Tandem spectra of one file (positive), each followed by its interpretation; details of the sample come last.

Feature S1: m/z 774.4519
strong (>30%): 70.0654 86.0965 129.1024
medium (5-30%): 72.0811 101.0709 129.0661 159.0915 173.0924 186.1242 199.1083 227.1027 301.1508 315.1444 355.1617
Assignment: Low-mass fragments fit 173.0924 C7H13N2O3+, 159.0915 C10H11N2+, 129.1024 C6H13N2O+, 129.0661 C5H9N2O2+, 101.0709 C4H9N2O+, 86.0965 C5H12N+, 72.0811 C4H10N+, 70.0654 C4H8N+. Retention time: 2.8 min.

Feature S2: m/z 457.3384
strong (>30%): 72.0810 [C4H10N+] 86.0965 [C5H12N+] 151.0755 [C9H11O2+] 247.1327 [C15H19O3+] 265.1434
medium (5-30%): 141.0184 [C6H5O4+] 146.1179 [C7H16NO2+] 152.0787 185.1652 [C10H21N2O+] 197.1288 [C10H17N2O2+] 199.1806 [C11H23N2O+] 213.1599 [C11H21N2O2+] 227.1758 [C12H23N2O2+] 245.1859 [C12H25N2O3+]
Assignment: Ion C23H45N4O5+, likely [M+H]+ of C23H44N4O5; structure open. A better scan would help confirm this. (p = 0.91). Retention time: 3.2 min.

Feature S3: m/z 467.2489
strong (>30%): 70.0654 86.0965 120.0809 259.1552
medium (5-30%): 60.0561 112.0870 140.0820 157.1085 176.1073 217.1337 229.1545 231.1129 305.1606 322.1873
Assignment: Low-mass fragments fit 157.1085 C6H13N4O+, 140.0820 C6H10N3O+, 120.0809 C8H10N+, 112.0870 C5H10N3+, 86.0965 C5H12N+, 70.0654 C4H8N+. Retention time: 2.5 min.

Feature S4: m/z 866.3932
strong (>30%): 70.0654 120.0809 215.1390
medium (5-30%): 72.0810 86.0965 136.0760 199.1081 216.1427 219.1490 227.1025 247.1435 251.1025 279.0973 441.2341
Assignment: Low-mass fragments fit 136.0760 C8H10NO+, 120.0809 C8H10N+, 86.0965 C5H12N+, 72.0810 C4H10N+, 70.0654 C4H8N+. Retention time: 3.0 min.

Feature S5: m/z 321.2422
strong (>30%): 62.0604 67.0545 [C5H7+] 81.0699 [C6H9+] 93.0699 [C7H9+] 95.0854 [C7H11+] 107.0855 [C8H11+] 205.1593 [C14H21O+] 303.2315 [C20H31O2+ (H2O lost)]
medium (5-30%): 79.0545 [C6H7+] 91.0543 [C7H7+] 121.1012 [C9H13+] 145.1015 [C11H13+] 177.1643 [C13H21+] 285.2222 [C20H29O+ (2 H2O lost)]
Assignment: Ion C20H33O3+, likely [M+H]+ of C20H32O3; structure open. (p = 0.85). Retention time: 4.8 min.

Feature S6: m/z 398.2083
strong (>30%): 86.0965 [C5H12N+] 129.1024 [C6H13N2O+] 131.0816 [C5H11N2O2+]
medium (5-30%): 60.0448 [C2H6NO+] 83.0604 [C4H7N2+] 84.0809 [C5H10N+] 113.0711 [C5H9N2O+] 120.0809 [C8H10N+] 132.1020 [C6H14NO2+] 159.0764 [C6H11N2O3+] 173.1285 [C8H17N2O2+] 226.1183 [C10H16N3O3+] 285.1245 [C11H22N2NaO3S+] 398.2082 [C17H33N3NaO4S+ precursor]
Assignment: [M+Na]+ of C17H33N3O4S; a weak lead is Met-Leu-Leu, CSCCC(N)C(=O)NC(CC(C)C)C(=O)NC(CC(C)C)C(=O)O or something close to it. This ion alone may not settle the call. (p = 0.52). Retention time: 2.9 min.

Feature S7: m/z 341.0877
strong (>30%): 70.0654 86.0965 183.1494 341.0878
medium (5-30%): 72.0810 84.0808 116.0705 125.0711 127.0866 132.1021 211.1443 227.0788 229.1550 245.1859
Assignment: Low-mass fragments fit 132.1021 C6H14NO2+, 127.0866 C6H11N2O+, 125.0711 C6H9N2O+, 116.0705 C5H10NO2+, 86.0965 C5H12N+, 84.0808 C5H10N+, 72.0810 C4H10N+, 70.0654 C4H8N+. Retention time: 2.7 min.

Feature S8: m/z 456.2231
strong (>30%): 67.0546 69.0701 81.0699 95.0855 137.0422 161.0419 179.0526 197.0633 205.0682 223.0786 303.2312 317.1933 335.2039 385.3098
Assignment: Low-mass fragments fit 95.0855 C7H11+, 81.0699 C6H9+, 69.0701 C5H9+, 67.0546 C5H7+. Candidate ion formulas, none certain: C23H38NO4S2+ (score 0.10, explains 95%). Retention time: 4.3 min.

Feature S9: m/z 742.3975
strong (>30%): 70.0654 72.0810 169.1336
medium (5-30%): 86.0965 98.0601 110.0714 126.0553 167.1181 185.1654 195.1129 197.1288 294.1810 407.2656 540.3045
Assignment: Low-mass fragments fit 169.1336 C9H17N2O+, 167.1181 C9H15N2O+, 126.0553 C6H8NO2+, 110.0714 C5H8N3+, 98.0601 C5H8NO+, 86.0965 C5H12N+, 72.0810 C4H10N+, 70.0654 C4H8N+. Retention time: 2.5 min.

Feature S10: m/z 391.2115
strong (>30%): 149.0234 [C8H5O3+]
medium (5-30%): 57.0703 [C4H9+] 71.0858 [C5H11+] 115.0391 [C5H7O3+] 135.0807 [C9H11O+] 150.0268 161.0958 [C11H13O+] 167.0340 [C8H7O4+] 280.1818 [C20H24O+•]
weak (<5%): 185.0963 [C13H13O+]
Assignment: Ion formula C22H31O6+; adduct and structure open. Class: Steroids and steroid derivatives. A better scan would help confirm this. (p = 0.98). Retention time: 3.6 min.

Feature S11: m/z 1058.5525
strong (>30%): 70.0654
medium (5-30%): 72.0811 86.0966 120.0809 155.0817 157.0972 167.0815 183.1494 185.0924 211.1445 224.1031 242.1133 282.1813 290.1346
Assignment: Low-mass fragments fit 167.0815 C8H11N2O2+, 157.0972 C7H13N2O2+, 155.0817 C7H11N2O2+, 120.0809 C8H10N+, 86.0966 C5H12N+, 72.0811 C4H10N+, 70.0654 C4H8N+. Retention time: 3.1 min.

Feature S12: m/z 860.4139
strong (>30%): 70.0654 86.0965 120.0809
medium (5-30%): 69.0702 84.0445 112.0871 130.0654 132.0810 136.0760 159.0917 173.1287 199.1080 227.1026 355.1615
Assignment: Low-mass fragments fit 173.1287 C8H17N2O2+, 159.0917 C10H11N2+, 136.0760 C8H10NO+, 132.0810 C9H10N+, 130.0654 C9H8N+, 120.0809 C8H10N+, 112.0871 C5H10N3+, 86.0965 C5H12N+, 84.0445 C4H6NO+, 70.0654 C4H8N+, 69.0702 C5H9+. Retention time: 2.9 min.

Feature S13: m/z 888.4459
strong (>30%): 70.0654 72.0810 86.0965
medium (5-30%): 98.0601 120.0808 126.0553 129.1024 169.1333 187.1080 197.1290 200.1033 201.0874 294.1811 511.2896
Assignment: Low-mass fragments fit 169.1333 C9H17N2O+, 129.1024 C6H13N2O+, 126.0553 C6H8NO2+, 120.0808 C8H10N+, 98.0601 C5H8NO+, 86.0965 C5H12N+, 72.0810 C4H10N+, 70.0654 C4H8N+. Retention time: 2.7 min.

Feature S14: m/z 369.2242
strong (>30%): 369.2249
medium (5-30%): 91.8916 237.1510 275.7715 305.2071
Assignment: Ion formula C18H34NaO6+; adduct and structure open. This ion alone may not settle the call. Retention time: 3.8 min.

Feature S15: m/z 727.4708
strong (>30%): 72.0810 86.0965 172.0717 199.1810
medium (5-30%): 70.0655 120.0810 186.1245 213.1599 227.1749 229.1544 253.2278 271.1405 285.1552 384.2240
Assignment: Low-mass fragments fit 172.0717 C6H10N3O3+, 120.0810 C8H10N+, 86.0965 C5H12N+, 72.0810 C4H10N+, 70.0655 C4H8N+. Retention time: 3.2 min.

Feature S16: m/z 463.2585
strong (>30%): 70.0654 [C4H8N+] 86.0965 [C5H12N+] 169.1337 [C9H17N2O+] 254.1109 367.1952
medium (5-30%): 72.0810 [C4H10N+] 120.0810 [C8H10N+] 187.1443 [C9H19N2O2+] 215.1389 [C10H19N2O3+] 217.1370 [C10H21N2OS+] 219.1339 [C9H19N2O4+] 245.1317 279.1343 321.1895
Assignment: Ion C20H39N4O6S+, likely [M+H]+ of C20H38N4O6S; structure open. A better scan would help confirm this. (p = 0.89). Retention time: 2.6 min.

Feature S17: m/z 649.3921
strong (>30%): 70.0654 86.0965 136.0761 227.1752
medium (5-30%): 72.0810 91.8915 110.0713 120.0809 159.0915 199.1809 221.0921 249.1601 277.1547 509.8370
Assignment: Low-mass fragments fit 159.0915 C10H11N2+, 136.0761 C8H10NO+, 120.0809 C8H10N+, 110.0713 C5H8N3+, 86.0965 C5H12N+, 72.0810 C4H10N+, 70.0654 C4H8N+. Candidate ion formulas, none certain: C32H53N6O8+ (score 0.09, explains 81%). Retention time: 3.0 min.

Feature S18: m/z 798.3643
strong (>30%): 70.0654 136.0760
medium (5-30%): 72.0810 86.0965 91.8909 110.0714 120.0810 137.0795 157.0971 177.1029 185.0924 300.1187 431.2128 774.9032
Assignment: Low-mass fragments fit 157.0971 C7H13N2O2+, 136.0760 C8H10NO+, 120.0810 C8H10N+, 110.0714 C5H8N3+, 86.0965 C5H12N+, 72.0810 C4H10N+, 70.0654 C4H8N+. Retention time: 3.0 min.

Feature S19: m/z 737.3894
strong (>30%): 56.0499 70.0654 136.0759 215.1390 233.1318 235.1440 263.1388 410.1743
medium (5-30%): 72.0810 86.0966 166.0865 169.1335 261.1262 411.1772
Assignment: Low-mass fragments fit 169.1335 C9H17N2O+, 166.0865 C9H12NO2+, 136.0759 C8H10NO+, 86.0966 C5H12N+, 72.0810 C4H10N+, 70.0654 C4H8N+, 56.0499 C3H6N+. Retention time: 3.0 min.

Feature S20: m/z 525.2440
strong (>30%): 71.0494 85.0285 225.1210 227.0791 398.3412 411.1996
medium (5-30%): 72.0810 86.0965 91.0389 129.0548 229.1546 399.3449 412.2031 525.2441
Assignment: Low-mass fragments fit 129.0548 C6H9O3+, 91.0389 C3H7O3+, 86.0965 C5H12N+, 85.0285 C4H5O2+, 72.0810 C4H10N+, 71.0494 C4H7O+. Retention time: 3.2 min.

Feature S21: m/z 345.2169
strong (>30%): 85.0285 [C4H5O2+]
medium (5-30%): 60.0448 [C2H6NO+] 60.0812 [C3H10N+] 86.0318 90.9766 310.3103 313.1542
weak (<5%): 80.9480 285.2058 328.3208
Assignment: Ion C20H29N2O3+, likely [M+H]+ of C20H28N2O3; structure open. A better scan would help confirm this. (p = 0.80). Retention time: 4.4 min.

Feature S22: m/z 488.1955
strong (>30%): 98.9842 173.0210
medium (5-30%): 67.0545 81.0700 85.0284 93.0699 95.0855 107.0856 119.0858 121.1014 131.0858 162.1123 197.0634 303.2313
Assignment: Low-mass fragments fit 162.1123 C7H16NO3+, 131.0858 C10H11+, 121.1014 C9H13+, 119.0858 C9H11+, 107.0856 C8H11+, 95.0855 C7H11+, 93.0699 C7H9+, 85.0284 C4H5O2+, 81.0700 C6H9+, 67.0545 C5H7+. Retention time: 4.4 min.

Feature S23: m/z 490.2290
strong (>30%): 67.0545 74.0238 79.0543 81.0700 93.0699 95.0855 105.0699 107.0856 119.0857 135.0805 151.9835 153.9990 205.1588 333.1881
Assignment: Low-mass fragments fit 135.0805 C9H11O+, 119.0857 C9H11+, 107.0856 C8H11+, 105.0699 C8H9+, 95.0855 C7H11+, 93.0699 C7H9+, 81.0700 C6H9+, 79.0543 C6H7+, 74.0238 C2H4NO2+, 67.0545 C5H7+. Candidate ion formulas, none certain: C23H40NO6S2+ (score 0.23, explains 100%). Retention time: 4.1 min.

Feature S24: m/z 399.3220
strong (>30%): 70.0653 [C4H8N+] 363.3004 [C22H39N2O2+ (2 H2O lost)]
medium (5-30%): 58.0655 [C3H8N+] 64.9778 71.0858 [C5H11+] 85.1013 [C6H13+] 111.0444 [C6H7O2+] 128.9535 129.0550 [C6H9O3+] 316.2639 [C21H34NO+ (CH9NO3 lost)] 334.2740 [C21H36NO2+ (CH7NO2 lost)] 353.6908 364.3046 381.3113 [C22H41N2O3+ (H2O lost)]
Assignment: Ion C22H43N2O4+, likely [M+H]+ of C22H42N2O4; structure open. A better scan would help confirm this. (p = 0.74). Retention time: 3.9 min.

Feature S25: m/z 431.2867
strong (>30%): 89.0597 [C4H9O2+] 133.0862 [C6H13O3+]
medium (5-30%): 86.0965 [C5H12N+] 177.1123 [C8H17O4+] 415.2537
weak (<5%): 72.0810 [C4H10N+] 87.0441 [C4H7O2+]
Assignment: Ion formula probably C20H39N4O6+. This spectrum alone may not be enough to confirm it. (p = 0.63). Retention time: 2.5 min.

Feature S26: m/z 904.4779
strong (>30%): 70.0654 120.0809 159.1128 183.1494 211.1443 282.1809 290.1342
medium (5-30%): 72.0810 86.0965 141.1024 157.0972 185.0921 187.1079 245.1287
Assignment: Low-mass fragments fit 159.1128 C7H15N2O2+, 157.0972 C7H13N2O2+, 141.1024 C7H13N2O+, 120.0809 C8H10N+, 86.0965 C5H12N+, 72.0810 C4H10N+, 70.0654 C4H8N+. Retention time: 3.0 min.

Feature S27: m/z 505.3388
strong (>30%): 86.0965 [C5H12N+] 120.0809 [C8H10N+] 199.1809 [C11H23N2O+] 279.1700 [C15H23N2O3+]
medium (5-30%): 121.0845 200.1845 227.1752 [C12H23N2O2+] 233.1653 [C14H21N2O+] 261.1601 [C15H21N2O2+] 280.1740
Assignment: [M+H]+ of C27H44N4O5; a weak lead is CC(C)CC(N)C(=O)NC(CC(C)C)C(=O)NC(CC(C)C)C(=O)NC(Cc1ccccc1)C(=O)O or something close to it. (p = 0.52). Retention time: 3.5 min.
Possible structures for C27H44N4O5 [M+H]+ (probability): CC(C)CC(N)C(=O)NC(CC(C)C)C(=O)NC(CC(C)C)C(=O)NC(Cc1ccccc1)C(=O)O 0.15; CCC(C)C(N)C(=O)NC(C(=O)NC(C(=O)NC(Cc1ccccc1)C(=O)O)C(C)CC)C(C)CC 0.06; other 0.79

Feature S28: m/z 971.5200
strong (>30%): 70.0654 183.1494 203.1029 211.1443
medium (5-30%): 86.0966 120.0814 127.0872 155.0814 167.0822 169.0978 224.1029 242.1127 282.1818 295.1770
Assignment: Low-mass fragments fit 155.0814 C7H11N2O2+, 86.0966 C5H12N+, 70.0654 C4H8N+. Retention time: 3.1 min.

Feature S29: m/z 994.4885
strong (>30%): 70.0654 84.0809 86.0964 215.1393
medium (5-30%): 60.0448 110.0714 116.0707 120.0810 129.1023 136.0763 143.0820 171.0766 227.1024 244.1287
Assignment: Low-mass fragments fit 171.0766 C7H11N2O3+, 143.0820 C6H11N2O2+, 129.1023 C6H13N2O+, 120.0810 C8H10N+, 116.0707 C5H10NO2+, 110.0714 C5H8N3+, 86.0964 C5H12N+, 84.0809 C5H10N+, 70.0654 C4H8N+, 60.0448 C2H6NO+. Retention time: 2.8 min.

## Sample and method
Sample origin: Homo sapiens
MS platform: Q Exactive
Preparation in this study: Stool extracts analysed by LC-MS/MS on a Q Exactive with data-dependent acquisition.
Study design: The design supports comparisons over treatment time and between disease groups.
Material: feces
Time: week 0
Clinical group: inflammatory bowel disease
Study: Untargeted Metabolomics Samples UCSD
Accession: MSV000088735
